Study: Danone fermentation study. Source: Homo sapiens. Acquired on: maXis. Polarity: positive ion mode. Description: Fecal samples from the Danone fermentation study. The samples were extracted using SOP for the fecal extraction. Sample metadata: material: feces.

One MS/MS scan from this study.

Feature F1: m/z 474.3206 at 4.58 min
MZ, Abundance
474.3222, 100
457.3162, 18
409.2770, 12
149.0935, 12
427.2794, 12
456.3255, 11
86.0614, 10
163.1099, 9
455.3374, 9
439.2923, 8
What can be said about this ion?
Ion formula probably C28H44NO5+. A better scan would help confirm this.
